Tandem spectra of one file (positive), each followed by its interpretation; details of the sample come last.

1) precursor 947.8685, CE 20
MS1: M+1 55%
Abundant (>30%): 340.297,575.497 [C32H67N2O6+],602.506,633.562,647.578,647.647 [C42H83N2O2+],649.607,672.624 [C44H82NO3+],675.644 [C43H83N2O3+],906.834,945.854,947.877 [precursor]
Annotation: Ion formula probably C59H115N2O6+. This ion alone may not settle the call. RT = 610 s

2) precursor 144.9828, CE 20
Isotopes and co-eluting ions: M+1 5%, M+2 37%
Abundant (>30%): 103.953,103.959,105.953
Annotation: Ion formula probably C5H2N2NaS+. This scan alone may not settle the call. Some main peaks are unassigned, so the spectrum may be mixed. RT = 794 s

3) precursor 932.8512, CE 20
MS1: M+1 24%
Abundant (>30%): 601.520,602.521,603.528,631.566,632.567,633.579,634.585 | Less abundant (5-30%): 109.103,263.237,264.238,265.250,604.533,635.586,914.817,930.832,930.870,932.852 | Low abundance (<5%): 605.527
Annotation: Ion formula C59H112NO6+; adduct and structure open. Likely class: Glycerolipids. The selected precursor is its M+2 isotope peak. RT = 590 s

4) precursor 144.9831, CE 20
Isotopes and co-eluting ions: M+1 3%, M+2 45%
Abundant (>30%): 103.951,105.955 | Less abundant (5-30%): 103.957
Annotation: Likely inorganic or metal-containing ion. RT = 790 s

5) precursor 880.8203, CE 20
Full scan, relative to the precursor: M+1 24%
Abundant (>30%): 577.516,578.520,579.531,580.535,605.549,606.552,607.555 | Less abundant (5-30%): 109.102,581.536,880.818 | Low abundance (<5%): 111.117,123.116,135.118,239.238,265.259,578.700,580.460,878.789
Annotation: Ion formula C55H108NO6+; adduct and structure open. The selected precursor is its M+2 isotope peak. RT = 579 s

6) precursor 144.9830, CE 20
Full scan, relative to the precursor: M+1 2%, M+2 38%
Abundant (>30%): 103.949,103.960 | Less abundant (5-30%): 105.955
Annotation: Likely inorganic or metal-containing ion. RT = 788 s

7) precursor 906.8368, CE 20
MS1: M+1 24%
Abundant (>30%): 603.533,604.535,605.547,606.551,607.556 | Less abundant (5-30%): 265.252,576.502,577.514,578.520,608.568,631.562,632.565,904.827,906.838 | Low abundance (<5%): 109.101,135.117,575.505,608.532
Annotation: Ion formula C57H110NO6+; adduct and structure open. The selected precursor is its M+2 isotope peak. RT = 584 s

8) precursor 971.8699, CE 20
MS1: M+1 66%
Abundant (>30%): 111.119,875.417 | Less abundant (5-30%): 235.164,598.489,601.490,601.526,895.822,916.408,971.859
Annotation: Ion formula C61H115N2O6+; adduct and structure open. This ion alone may not settle the call. Some main peaks are unassigned, so the spectrum may be mixed. RT = 593 s

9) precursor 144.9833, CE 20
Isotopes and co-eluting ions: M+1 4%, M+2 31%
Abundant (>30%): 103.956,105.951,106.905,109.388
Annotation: Ion formula probably C5H2N2NaS+. This scan alone may not settle the call. Some main peaks are unassigned, so the spectrum may be mixed. RT = 786 s

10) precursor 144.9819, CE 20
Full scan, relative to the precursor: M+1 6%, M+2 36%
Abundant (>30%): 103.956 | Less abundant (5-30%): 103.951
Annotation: Ion formula probably C5H2N2NaS+. This scan alone may not settle the call. Some main peaks are unassigned, so the spectrum may be mixed. RT = 794 s

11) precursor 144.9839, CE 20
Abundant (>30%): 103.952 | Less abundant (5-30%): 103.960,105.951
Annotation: Ion formula probably C5H2N2NaS+. This scan alone may not settle the call. Some main peaks are unassigned, so the spectrum may be mixed. RT = 787 s

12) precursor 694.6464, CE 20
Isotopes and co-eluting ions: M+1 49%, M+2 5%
Abundant (>30%): 397.382 [C29H49+],398.385 | Less abundant (5-30%): 135.119,147.116 [C11H15+],161.133 [C12H17+],175.148 [C13H19+],315.303 [C23H39+] | Low abundance (<5%): 109.103,111.113,161.070,162.140,203.180,215.171,229.191,243.207,243.220,397.319,399.397
Annotation: [M+NH4]+ of C47H80O2; a weak lead is SE 29:1/18:2, CCCCCC=CCC=CCCCCCCCC(=O)OC1CCC2(C)C(=CCC3C2CCC2(C)C(C(C)CCC(CC)C(C)C)CCC32)C1 or something close to it. Likely class: Steroids and steroid derivatives. RT = 583 s.
Candidates for C47H80O2 [M+NH4]+, with the chance of each: SE 29:1/18:2, CCCCCC=CCC=CCCCCCCCC(=O)OC1CCC2(C)C(=CCC3C2CCC2(C)C(C(C)CCC(CC)C(C)C)CCC32)C1 0.50 | other 0.50

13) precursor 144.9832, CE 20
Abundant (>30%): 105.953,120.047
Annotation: Ion formula probably C5H2N2NaS+. This scan alone may not settle the call. Some main peaks are unassigned, so the spectrum may be mixed. RT = 791 s

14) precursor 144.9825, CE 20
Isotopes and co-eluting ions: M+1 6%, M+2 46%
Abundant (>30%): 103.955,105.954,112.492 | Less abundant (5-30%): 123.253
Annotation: Ion formula probably C5H2N2NaS+. This scan alone may not settle the call. Some main peaks are unassigned, so the spectrum may be mixed. RT = 792 s

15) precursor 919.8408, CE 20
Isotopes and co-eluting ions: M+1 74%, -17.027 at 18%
Abundant (>30%): 618.564 [C36H76NO6+],620.557 [C39H74NO4+],620.581,901.732 | Less abundant (5-30%): 110.105,163.149 [C12H19+],231.190,481.430,577.510 [C32H69N2O6+],602.561,603.519,616.531,619.549,621.603,622.570,654.122,883.801,919.841 [precursor]
Annotation: Ion formula C57H111N2O6+; adduct and structure open. This ion alone may not settle the call. RT = 577 s

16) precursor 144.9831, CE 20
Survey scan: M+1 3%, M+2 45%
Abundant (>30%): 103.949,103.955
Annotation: Ion formula probably C5H2N2NaS+. This scan alone may not settle the call. Some main peaks are unassigned, so the spectrum may be mixed. RT = 790 s

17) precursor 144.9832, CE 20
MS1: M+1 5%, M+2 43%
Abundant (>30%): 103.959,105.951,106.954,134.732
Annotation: Ion formula probably C5H2N2NaS+. This scan alone may not settle the call. Some main peaks are unassigned, so the spectrum may be mixed. RT = 791 s

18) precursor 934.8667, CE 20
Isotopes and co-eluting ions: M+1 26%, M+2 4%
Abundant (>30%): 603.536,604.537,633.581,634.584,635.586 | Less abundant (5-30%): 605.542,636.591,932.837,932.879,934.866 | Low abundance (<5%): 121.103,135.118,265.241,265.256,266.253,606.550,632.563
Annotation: Ion formula C59H114NO6+; adduct and structure open. The selected precursor is its M+2 isotope peak. RT = 612 s

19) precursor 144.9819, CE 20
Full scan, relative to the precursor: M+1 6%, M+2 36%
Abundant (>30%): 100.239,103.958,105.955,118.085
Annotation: Likely inorganic or metal-containing ion. RT = 793 s

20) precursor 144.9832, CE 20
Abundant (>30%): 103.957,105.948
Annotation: Ion formula probably C5H2N2NaS+. This scan alone may not settle the call. Some main peaks are unassigned, so the spectrum may be mixed. RT = 791 s

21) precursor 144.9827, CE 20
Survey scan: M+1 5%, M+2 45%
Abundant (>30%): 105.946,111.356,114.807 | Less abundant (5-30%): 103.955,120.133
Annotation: Ion formula probably C5H2N2NaS+. This scan alone may not settle the call. Some main peaks are unassigned, so the spectrum may be mixed. RT = 789 s

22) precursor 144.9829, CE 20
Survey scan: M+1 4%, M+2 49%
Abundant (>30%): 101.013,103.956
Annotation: Ion formula probably C5H2N2NaS+. This scan alone may not settle the call. Some main peaks are unassigned, so the spectrum may be mixed. RT = 793 s

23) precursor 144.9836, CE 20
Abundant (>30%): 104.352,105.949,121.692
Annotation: Ion formula probably C5H2N2NaS+. This scan alone may not settle the call. Some main peaks are unassigned, so the spectrum may be mixed. RT = 790 s

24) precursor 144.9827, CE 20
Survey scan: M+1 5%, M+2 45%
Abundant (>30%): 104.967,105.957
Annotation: Ion formula probably C5H2N2NaS+. This scan alone may not settle the call. Some main peaks are unassigned, so the spectrum may be mixed. RT = 789 s

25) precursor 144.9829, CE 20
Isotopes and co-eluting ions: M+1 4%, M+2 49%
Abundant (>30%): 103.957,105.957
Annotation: Ion formula probably C5H2N2NaS+. This scan alone may not settle the call. Some main peaks are unassigned, so the spectrum may be mixed. RT = 793 s

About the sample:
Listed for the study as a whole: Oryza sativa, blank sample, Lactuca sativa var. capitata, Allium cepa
Acquired on: Waters Xevo G2 Q-Tof
Run details: tissue: caryopsis; cultivar: Gohyakumangoku; organism: Oryza sativa
Data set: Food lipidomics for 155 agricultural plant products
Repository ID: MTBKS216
